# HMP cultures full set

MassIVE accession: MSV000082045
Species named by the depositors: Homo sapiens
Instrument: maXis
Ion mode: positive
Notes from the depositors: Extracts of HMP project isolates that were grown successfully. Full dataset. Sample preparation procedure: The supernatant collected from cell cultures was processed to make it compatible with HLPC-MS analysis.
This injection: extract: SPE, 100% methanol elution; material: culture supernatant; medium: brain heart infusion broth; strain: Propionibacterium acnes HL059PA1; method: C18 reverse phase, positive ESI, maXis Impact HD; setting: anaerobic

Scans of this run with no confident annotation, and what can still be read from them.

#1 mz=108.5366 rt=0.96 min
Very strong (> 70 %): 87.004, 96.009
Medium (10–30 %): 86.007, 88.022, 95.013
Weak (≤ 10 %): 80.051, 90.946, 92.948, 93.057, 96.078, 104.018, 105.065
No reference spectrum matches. No formula scored well.

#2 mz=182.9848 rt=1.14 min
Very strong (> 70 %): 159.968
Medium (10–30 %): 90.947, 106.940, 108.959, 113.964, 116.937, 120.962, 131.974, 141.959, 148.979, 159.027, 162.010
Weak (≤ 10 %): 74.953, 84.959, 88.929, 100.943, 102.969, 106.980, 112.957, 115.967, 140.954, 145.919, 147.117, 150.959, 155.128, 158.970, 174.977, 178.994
Reads as inorganic or metal-containing ion. A better scan would help confirm this.

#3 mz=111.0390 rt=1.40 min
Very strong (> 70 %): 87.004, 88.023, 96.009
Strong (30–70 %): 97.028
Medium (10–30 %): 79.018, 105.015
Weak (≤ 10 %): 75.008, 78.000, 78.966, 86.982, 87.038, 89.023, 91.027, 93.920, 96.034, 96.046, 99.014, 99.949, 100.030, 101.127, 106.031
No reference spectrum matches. No formula scored well.

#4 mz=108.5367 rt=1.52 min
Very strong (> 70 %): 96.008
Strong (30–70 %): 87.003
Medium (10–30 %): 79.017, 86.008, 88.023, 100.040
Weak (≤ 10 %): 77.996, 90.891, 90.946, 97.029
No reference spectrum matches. No formula scored well.

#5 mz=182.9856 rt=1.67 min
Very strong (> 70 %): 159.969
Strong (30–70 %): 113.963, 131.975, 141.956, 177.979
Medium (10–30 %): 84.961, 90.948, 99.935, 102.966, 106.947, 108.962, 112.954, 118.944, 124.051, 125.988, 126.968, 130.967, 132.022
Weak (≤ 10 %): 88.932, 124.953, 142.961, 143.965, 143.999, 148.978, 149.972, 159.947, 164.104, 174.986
Reads as inorganic or metal-containing ion. A better scan would help confirm this.

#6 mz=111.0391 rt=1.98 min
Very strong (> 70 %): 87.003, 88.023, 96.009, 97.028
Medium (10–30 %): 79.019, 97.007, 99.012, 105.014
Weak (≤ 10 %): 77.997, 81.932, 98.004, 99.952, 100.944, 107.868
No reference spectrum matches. No formula scored well.

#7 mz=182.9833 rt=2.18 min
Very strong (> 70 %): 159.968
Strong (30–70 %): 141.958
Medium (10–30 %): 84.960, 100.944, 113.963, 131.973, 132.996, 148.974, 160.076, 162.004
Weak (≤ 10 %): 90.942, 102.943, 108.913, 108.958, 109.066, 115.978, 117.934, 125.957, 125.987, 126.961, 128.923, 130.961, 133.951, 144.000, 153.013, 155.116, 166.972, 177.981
Reads as inorganic or metal-containing ion. A better scan would help confirm this.

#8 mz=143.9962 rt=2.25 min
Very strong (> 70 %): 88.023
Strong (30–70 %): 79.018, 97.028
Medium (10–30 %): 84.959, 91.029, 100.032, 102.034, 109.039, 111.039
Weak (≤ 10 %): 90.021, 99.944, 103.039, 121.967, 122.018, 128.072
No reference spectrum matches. No formula scored well.

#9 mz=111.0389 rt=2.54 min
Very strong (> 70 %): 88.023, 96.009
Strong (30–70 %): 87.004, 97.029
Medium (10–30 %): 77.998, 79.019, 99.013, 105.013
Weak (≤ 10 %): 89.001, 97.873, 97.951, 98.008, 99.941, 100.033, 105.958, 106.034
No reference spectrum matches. No formula scored well.

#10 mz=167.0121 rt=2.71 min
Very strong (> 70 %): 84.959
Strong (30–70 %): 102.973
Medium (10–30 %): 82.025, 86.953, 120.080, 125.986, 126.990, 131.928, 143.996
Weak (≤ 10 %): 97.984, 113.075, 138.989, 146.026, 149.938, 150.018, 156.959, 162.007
Reads as inorganic or metal-containing ion.

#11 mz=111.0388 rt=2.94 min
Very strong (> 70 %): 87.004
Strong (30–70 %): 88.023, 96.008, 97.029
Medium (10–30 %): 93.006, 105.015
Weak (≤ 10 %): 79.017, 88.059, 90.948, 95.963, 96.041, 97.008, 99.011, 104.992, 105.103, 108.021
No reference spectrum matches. No formula scored well.

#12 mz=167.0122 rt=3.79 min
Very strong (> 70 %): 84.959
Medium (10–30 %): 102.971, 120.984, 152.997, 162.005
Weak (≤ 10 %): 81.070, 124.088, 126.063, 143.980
Likely calcium adduct ion: CaC5H7N2O2+.

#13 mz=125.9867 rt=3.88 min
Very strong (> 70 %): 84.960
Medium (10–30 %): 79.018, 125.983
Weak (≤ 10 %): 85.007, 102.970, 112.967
Likely calcium adduct ion: CaC3H4NO2+. A better scan would help confirm this.

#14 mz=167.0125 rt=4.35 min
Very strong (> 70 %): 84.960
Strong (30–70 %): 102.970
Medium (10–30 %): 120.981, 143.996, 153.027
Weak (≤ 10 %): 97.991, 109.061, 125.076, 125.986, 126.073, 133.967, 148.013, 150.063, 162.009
Reads as inorganic or metal-containing ion.

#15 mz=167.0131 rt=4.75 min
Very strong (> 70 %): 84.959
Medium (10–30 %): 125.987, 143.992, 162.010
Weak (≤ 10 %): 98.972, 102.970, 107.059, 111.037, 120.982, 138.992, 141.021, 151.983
Reads as inorganic or metal-containing ion.

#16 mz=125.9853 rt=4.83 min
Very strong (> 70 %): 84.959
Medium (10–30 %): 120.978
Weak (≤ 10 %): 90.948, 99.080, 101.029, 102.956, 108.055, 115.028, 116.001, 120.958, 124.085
Reads as inorganic or metal-containing ion.

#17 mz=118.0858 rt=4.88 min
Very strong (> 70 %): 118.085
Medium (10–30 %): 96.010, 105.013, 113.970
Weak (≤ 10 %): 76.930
Ion formula probably C5H12NO2+.

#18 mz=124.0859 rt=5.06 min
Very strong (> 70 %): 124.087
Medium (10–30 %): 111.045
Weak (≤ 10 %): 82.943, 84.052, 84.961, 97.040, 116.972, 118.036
Ion formula probably C6H10N3+. A better scan would help confirm this.

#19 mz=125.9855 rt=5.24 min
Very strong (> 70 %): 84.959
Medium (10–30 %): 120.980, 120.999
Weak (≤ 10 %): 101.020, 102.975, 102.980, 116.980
Likely calcium adduct ion: CaC3H4NO2+.
